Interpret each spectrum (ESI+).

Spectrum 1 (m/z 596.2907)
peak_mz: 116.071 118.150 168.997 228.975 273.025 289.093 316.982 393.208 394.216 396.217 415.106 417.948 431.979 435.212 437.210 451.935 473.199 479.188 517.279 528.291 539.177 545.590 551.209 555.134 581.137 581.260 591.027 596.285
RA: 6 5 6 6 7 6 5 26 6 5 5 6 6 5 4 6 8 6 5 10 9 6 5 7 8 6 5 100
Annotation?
Precursor loses C8H13NO5 to 393.208. Low-mass fragments fit 116.071 C5H10NO2+. Retention 2.4 min.

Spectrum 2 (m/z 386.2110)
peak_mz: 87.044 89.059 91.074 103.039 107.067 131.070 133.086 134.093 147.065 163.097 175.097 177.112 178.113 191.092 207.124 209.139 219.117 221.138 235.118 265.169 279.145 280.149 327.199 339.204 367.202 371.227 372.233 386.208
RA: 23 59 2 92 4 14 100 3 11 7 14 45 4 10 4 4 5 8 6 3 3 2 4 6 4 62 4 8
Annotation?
Reads as magnesium adduct ion (MgC13H34N2O9+). Retention 2.5 min.

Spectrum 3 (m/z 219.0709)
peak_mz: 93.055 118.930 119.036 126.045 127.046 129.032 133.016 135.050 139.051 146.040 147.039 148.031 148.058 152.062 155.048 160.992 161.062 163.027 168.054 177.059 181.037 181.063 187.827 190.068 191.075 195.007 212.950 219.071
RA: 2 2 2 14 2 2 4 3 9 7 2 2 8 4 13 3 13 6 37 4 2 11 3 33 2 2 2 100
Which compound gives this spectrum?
Precursor loses C2H2O to 177.059. Low-mass fragments fit 93.055 C3H9O3+. Retention 2.5 min.

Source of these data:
Source: Homo sapiens
Mass spectrometer: maXis
Study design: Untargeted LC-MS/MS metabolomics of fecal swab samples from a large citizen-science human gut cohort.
Material: feces
Extract: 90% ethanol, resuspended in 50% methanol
Clinical group: healthy
Dataset: AmericanGut3K dataset
